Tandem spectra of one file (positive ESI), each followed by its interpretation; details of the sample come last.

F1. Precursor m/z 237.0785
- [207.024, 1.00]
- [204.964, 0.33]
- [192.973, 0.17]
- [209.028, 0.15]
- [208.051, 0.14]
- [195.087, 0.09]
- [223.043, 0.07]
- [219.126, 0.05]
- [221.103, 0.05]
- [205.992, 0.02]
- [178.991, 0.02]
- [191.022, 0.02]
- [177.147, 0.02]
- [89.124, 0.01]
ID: Reads as siloxane background ion. This scan alone may not settle the call. Estimated probability 0.93. Observed at 11.4 min.

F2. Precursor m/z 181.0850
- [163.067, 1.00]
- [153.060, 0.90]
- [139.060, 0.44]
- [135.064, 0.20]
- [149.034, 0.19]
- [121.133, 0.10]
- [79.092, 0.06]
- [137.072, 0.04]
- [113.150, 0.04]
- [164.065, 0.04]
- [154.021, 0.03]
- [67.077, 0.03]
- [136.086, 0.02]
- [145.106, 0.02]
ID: Ion formula probably C10H13O3+. This scan alone may not settle the call. Much of the strong signal is not assigned to this ion. Observed at 11.4 min.

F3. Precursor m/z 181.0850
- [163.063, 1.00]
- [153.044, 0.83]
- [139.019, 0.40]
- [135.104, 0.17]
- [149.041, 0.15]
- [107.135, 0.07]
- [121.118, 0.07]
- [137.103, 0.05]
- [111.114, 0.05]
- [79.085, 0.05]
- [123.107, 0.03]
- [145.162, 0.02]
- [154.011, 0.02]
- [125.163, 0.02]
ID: Ion formula probably C10H13O3+. This scan alone may not settle the call. Much of the strong signal is not assigned to this ion. Observed at 11.4 min.

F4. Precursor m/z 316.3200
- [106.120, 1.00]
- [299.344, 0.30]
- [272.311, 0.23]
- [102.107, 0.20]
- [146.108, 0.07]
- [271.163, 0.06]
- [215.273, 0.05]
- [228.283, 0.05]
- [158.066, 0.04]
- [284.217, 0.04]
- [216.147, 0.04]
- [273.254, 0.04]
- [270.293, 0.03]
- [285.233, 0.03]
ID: Ion formula probably C19H42NO2+. This scan alone may not settle the call. Much of the strong signal is not assigned to this ion. Observed at 11.4 min.

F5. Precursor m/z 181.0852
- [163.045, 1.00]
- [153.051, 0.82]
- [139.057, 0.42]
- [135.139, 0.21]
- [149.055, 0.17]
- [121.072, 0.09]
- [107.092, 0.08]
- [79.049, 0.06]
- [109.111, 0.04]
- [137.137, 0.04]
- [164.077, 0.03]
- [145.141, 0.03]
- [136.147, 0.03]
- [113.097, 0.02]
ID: Ion formula probably C10H13O3+. This scan alone may not settle the call. Much of the strong signal is not assigned to this ion. Observed at 11.4 min.

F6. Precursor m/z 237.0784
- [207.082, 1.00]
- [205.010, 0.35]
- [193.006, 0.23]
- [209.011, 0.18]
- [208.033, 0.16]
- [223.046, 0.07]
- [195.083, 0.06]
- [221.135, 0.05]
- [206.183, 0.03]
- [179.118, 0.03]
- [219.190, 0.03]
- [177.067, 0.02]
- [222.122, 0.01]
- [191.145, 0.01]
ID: Reads as siloxane background ion. This scan alone may not settle the call. Estimated probability 0.93. Observed at 11.5 min.

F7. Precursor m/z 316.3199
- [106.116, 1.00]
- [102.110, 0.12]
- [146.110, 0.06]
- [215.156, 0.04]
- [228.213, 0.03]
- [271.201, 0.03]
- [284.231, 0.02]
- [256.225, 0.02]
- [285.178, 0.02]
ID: Ion formula probably C19H42NO2+. This scan alone may not settle the call. Much of the strong signal is not assigned to this ion. Observed at 11.4 min.

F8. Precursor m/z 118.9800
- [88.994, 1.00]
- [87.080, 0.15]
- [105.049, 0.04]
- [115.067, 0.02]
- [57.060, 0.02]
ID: Reads as inorganic or metal-containing ion. This scan alone may not settle the call. Estimated probability 0.78. Observed at 11.5 min.

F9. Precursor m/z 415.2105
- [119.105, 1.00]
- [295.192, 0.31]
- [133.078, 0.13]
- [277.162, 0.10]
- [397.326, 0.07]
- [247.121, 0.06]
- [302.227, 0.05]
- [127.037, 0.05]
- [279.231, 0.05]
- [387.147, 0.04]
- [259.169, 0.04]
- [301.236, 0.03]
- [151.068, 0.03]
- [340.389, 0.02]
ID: Ion formula probably C22H32NaO6+. This scan alone may not settle the call. Estimated probability 0.76. Observed at 11.4 min.
Annotated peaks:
  295.192 C17H27O4+ (loss of C5H5NaO2)
  119.105 C6H15O2+

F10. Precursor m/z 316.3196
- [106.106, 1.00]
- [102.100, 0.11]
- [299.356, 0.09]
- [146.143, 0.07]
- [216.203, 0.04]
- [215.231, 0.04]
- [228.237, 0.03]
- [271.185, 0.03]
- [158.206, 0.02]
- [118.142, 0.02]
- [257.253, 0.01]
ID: Ion formula probably C19H42NO2+. This scan alone may not settle the call. Much of the strong signal is not assigned to this ion. Observed at 11.3 min.

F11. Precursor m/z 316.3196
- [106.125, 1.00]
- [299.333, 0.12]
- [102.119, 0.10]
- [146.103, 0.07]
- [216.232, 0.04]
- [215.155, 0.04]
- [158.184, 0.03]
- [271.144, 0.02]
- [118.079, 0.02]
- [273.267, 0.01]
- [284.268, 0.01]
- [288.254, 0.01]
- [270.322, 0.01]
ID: Ion formula probably C19H42NO2+. This scan alone may not settle the call. Much of the strong signal is not assigned to this ion. Observed at 11.4 min.

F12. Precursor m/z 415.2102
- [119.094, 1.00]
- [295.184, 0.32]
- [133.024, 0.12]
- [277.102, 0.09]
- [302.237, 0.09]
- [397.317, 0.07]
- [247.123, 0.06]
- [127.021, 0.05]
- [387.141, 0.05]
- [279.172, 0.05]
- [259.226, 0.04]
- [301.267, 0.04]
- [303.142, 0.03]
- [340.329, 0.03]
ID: Ion formula probably C22H32NaO6+. This scan alone may not settle the call. Much of the strong signal is not assigned to this ion. Observed at 11.4 min.

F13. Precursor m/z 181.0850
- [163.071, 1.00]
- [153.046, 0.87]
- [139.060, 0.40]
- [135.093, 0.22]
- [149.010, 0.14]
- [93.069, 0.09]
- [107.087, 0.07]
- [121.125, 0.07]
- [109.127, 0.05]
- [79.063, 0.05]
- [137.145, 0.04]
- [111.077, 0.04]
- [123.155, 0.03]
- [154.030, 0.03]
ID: Ion formula probably C10H13O3+. This scan alone may not settle the call. Much of the strong signal is not assigned to this ion. Observed at 11.3 min.

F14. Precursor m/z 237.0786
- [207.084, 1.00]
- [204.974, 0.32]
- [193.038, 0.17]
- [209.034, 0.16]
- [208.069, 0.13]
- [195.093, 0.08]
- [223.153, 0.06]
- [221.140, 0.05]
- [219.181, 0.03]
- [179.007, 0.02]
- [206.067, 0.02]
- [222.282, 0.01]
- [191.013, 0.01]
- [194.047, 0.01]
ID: Reads as siloxane background ion. This scan alone may not settle the call. Estimated probability 0.93. Observed at 11.5 min.

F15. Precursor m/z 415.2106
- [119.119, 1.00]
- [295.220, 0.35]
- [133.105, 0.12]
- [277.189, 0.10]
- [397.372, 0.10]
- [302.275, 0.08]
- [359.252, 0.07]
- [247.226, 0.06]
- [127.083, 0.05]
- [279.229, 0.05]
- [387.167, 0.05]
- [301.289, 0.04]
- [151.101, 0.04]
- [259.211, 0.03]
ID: Ion formula probably C24H31O6+. This scan alone may not settle the call. Much of the strong signal is not assigned to this ion. Observed at 11.5 min.

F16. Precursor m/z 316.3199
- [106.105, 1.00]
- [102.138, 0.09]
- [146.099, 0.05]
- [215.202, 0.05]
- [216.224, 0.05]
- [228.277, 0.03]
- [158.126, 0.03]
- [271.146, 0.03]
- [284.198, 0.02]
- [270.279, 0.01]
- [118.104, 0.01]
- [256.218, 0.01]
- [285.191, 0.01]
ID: Ion formula probably C19H42NO2+. This scan alone may not settle the call. Much of the strong signal is not assigned to this ion. Observed at 11.4 min.

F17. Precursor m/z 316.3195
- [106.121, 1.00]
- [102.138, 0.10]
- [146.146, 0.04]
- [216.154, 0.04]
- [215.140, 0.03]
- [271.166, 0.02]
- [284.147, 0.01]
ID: Ion formula probably C19H42NO2+. This scan alone may not settle the call. Much of the strong signal is not assigned to this ion. Observed at 11.3 min.

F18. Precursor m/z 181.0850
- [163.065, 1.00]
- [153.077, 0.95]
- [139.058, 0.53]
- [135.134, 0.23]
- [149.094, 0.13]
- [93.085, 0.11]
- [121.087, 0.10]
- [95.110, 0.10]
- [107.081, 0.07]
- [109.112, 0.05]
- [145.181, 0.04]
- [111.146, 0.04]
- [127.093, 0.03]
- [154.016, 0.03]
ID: Ion formula probably C10H13O3+. This scan alone may not settle the call. Much of the strong signal is not assigned to this ion. Observed at 11.3 min.

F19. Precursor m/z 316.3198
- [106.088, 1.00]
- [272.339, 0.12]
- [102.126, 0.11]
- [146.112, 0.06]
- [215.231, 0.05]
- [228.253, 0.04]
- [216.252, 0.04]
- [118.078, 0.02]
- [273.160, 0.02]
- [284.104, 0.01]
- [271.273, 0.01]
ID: Ion formula probably C19H42NO2+. This scan alone may not settle the call. Much of the strong signal is not assigned to this ion. Observed at 11.4 min.

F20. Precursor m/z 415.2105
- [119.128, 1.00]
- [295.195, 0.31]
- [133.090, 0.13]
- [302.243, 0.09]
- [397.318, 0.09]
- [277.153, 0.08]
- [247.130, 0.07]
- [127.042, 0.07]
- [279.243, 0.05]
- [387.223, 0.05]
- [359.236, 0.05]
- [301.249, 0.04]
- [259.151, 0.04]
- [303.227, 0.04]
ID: Ion formula probably C22H32NaO6+. This scan alone may not settle the call. Much of the strong signal is not assigned to this ion. Observed at 11.5 min.

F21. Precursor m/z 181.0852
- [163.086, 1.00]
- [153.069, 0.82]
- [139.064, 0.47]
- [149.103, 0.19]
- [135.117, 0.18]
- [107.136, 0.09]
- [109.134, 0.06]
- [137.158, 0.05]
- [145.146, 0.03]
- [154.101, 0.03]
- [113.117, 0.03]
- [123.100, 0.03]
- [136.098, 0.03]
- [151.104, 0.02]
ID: Ion formula probably C10H13O3+. This scan alone may not settle the call. Much of the strong signal is not assigned to this ion. Observed at 11.4 min.

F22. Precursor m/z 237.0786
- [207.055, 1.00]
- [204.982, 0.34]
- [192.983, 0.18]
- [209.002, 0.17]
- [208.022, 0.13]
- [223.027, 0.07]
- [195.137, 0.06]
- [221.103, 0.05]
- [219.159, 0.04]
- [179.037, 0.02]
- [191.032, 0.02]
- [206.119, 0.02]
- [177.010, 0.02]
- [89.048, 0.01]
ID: Reads as siloxane background ion. This scan alone may not settle the call. Estimated probability 0.93. Observed at 11.5 min.

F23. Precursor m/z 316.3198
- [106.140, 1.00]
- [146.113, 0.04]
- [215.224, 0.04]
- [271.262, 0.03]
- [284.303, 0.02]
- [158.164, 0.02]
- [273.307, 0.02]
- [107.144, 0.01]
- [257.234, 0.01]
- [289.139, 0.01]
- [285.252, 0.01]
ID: Ion formula probably C19H42NO2+. This scan alone may not settle the call. Much of the strong signal is not assigned to this ion. Observed at 11.4 min.

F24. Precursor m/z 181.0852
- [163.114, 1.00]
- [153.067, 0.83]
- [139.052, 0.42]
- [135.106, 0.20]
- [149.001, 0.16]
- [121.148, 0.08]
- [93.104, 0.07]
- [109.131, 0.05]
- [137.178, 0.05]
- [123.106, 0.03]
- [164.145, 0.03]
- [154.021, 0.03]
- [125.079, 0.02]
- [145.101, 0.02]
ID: Ion formula probably C10H13O3+. This scan alone may not settle the call. Much of the strong signal is not assigned to this ion. Observed at 11.4 min.

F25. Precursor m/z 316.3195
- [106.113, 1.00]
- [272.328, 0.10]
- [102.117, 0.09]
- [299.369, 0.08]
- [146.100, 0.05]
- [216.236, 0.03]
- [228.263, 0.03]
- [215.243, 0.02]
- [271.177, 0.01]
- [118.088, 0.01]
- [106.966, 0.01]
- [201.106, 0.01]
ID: Ion formula probably C19H42NO2+. This scan alone may not settle the call. Much of the strong signal is not assigned to this ion. Observed at 11.3 min.

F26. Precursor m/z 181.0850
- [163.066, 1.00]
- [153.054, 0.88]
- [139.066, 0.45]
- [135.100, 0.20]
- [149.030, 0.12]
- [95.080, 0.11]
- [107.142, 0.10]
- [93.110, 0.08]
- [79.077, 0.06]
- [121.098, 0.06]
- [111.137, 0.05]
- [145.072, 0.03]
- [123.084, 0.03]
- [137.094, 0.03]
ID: Ion formula probably C10H13O3+. This scan alone may not settle the call. Much of the strong signal is not assigned to this ion. Observed at 11.3 min.

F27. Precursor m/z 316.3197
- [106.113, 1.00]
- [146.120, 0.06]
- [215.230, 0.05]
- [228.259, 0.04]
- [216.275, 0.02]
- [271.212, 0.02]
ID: Ion formula probably C19H42NO2+. This scan alone may not settle the call. Much of the strong signal is not assigned to this ion. Observed at 11.4 min.

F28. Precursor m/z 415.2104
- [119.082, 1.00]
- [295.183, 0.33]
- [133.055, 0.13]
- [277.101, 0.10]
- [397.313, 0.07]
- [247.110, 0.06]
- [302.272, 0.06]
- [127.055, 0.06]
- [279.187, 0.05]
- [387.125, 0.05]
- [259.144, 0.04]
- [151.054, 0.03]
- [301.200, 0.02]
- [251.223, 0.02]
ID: Ion formula probably C24H31O6+. This scan alone may not settle the call. Much of the strong signal is not assigned to this ion. Observed at 11.4 min.

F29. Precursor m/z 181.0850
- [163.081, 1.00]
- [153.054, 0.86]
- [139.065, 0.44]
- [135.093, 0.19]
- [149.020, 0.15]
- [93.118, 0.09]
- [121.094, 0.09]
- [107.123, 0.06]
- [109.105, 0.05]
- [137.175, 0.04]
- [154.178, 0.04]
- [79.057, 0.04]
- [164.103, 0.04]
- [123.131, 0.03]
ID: Ion formula probably C10H13O3+. This scan alone may not settle the call. Much of the strong signal is not assigned to this ion. Observed at 11.3 min.

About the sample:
Species: Homo sapiens
Mass spectrometer: LTQ Orbitrap Velos (Thermo Scientific)
Sample: material: maternal plasma
Dataset: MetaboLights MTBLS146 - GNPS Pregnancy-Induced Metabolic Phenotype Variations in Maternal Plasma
